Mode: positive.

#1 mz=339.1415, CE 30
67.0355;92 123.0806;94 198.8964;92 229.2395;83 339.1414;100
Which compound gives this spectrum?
Ion formula probably C15H24NaO7+. A better scan would help confirm this. Some main peaks are unassigned, so the spectrum may be mixed. The spectrum may be mixed. Retention time: 0.2 min.

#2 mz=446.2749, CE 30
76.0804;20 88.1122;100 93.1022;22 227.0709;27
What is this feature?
Ion formula probably C22H40NO8+. A better scan would help confirm this. (p = 0.84) The spectrum may be mixed. Retention time: 0.2 min.
Peak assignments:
  227.0709 C14H11O3+

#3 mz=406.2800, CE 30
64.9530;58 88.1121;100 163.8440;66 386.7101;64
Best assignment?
Ion formula probably C20H40NO7+. A better scan would help confirm this. Some main peaks are unassigned, so the spectrum may be mixed. The spectrum may be mixed. Retention time: 0.2 min.

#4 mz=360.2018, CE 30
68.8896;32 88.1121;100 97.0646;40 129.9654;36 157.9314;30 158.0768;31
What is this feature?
Ion formula probably C17H30NO7+. A better scan would help confirm this. (p = 0.83) The spectrum may be mixed. Retention time: 0.2 min.
Peak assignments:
  88.1121 C5H14N+
  97.0646 C6H9O+

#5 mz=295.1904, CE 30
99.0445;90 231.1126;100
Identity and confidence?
Ion formula probably C17H27O4+. A better scan would help confirm this. The spectrum may be mixed. Retention time: 0.2 min.

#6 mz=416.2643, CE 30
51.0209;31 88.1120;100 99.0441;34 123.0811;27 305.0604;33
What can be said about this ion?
Ion formula probably C21H38NO7+. A better scan would help confirm this. (p = 0.81) The spectrum may be mixed. Retention time: 0.2 min.
Peak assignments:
  88.1120 C5H14N+
  99.0441 C5H7O2+
  123.0811 C8H11O+

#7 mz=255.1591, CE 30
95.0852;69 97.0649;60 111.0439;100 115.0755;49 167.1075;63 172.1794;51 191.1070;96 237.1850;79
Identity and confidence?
Ion formula probably C14H23O4+. A better scan would help confirm this. (p = 0.79) The spectrum may be mixed. Retention time: 0.2 min.
Peak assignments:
  95.0852 C7H11+
  97.0649 C6H9O+
  111.0439 C6H7O2+
  115.0755 C6H11O2+
  191.1070 C12H15O2+

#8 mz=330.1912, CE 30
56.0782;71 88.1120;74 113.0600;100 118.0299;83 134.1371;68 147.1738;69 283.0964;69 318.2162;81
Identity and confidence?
Ion formula probably C16H28NO6+. A better scan would help confirm this. Some main peaks are unassigned, so the spectrum may be mixed. The spectrum may be mixed. Retention time: 0.2 min.

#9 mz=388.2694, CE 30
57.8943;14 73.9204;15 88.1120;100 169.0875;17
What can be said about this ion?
Ion formula probably C20H38NO6+. A better scan would help confirm this. (p = 0.71) The spectrum may be mixed. Retention time: 0.2 min.
Peak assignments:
  88.1120 C5H14N+
  169.0875 C12H11N+•

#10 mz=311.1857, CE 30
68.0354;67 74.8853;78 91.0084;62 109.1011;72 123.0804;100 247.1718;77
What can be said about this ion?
Ion formula probably C17H27O5+. A better scan would help confirm this. The spectrum may be mixed. Retention time: 0.2 min.

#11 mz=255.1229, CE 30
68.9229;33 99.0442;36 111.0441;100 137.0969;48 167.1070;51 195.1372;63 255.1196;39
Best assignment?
C13H19O5+; most likely C13H18O5 as [M+H]+. No structure assigned. A better scan would help confirm this. (p = 0.80) The spectrum may be mixed. Retention time: 0.2 min.
Peak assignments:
  99.0442 C5H7O2+
  111.0441 C6H7O2+
  167.1070 C10H15O2+
  255.1196 C13H19O5+ precursor

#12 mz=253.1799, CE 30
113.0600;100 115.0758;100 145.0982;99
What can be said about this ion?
Ion formula probably C15H25O3+. (p = 0.85) The spectrum may be mixed. Retention time: 0.2 min.
Peak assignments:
  113.0600 C6H9O2+
  115.0758 C6H11O2+

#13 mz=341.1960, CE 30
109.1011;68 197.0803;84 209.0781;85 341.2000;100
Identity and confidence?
Ion formula probably C18H29O6+. A better scan would help confirm this. (p = 0.78) The spectrum may be mixed. Retention time: 0.2 min.
Peak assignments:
  109.1011 C8H13+
  197.0803 C10H13O4+

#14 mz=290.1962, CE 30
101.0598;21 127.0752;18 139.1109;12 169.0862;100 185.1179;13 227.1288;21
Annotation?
Ion formula probably C14H28NO5+. A better scan would help confirm this. Some main peaks are unassigned, so the spectrum may be mixed. The spectrum may be mixed. Retention time: 0.2 min.

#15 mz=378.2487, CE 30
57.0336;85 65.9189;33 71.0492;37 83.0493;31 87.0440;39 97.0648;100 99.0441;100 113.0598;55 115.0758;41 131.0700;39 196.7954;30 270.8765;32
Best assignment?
The ion is C18H36NO7+. A better scan would help confirm this. (p = 0.94) The spectrum may be mixed. Retention time: 0.2 min.
Peak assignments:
  57.0336 C3H5O+
  71.0492 C4H7O+
  83.0493 C5H7O+
  87.0440 C4H7O2+
  97.0648 C6H9O+
  99.0441 C5H7O2+
  113.0598 C6H9O2+
  115.0758 C6H11O2+
  131.0700 C6H11O3+

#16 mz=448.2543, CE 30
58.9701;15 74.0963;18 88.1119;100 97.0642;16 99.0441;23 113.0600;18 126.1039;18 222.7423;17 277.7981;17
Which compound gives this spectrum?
Ion formula probably C21H38NO9+. (p = 0.57) The spectrum may be mixed. Retention time: 0.2 min.
Peak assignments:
  74.0963 C4H12N+
  88.1119 C5H14N+
  97.0642 C6H9O+
  99.0441 C5H7O2+
  113.0600 C6H9O2+

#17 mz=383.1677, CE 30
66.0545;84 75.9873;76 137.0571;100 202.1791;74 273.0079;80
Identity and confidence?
Ion formula probably C17H28NaO8+. This ion alone may not settle the call. The spectrum may be mixed. Retention time: 0.2 min.

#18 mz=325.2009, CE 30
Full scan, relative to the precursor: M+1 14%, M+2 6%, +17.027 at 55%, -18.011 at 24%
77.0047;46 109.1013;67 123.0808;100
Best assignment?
The ion is C18H29O5+. A better scan would help confirm this. (p = 0.97). Retention time: 0.2 min.
Peak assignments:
  109.1013 C8H13+
  123.0808 C8H11O+

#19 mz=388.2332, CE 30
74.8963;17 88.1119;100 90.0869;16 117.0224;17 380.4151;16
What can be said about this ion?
Ion formula probably C19H34NO7+. A better scan would help confirm this. (p = 0.83) The spectrum may be mixed. Retention time: 0.2 min.
Peak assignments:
  88.1119 C5H14N+

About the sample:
Species: Caenorhabditis elegans
Acquired on: Thermo Orbitrap ID-X Tribrid
Study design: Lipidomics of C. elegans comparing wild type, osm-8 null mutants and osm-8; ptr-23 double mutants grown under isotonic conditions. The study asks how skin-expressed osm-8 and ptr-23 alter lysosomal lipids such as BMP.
Sample: genotype: osm-8(dr170) mutant; medium: NGM plates with OP50, 51 mM NaCl; material: whole worms (day 1 adults); method: positive mode lipidomics, C18; time: day 1 adult
Project: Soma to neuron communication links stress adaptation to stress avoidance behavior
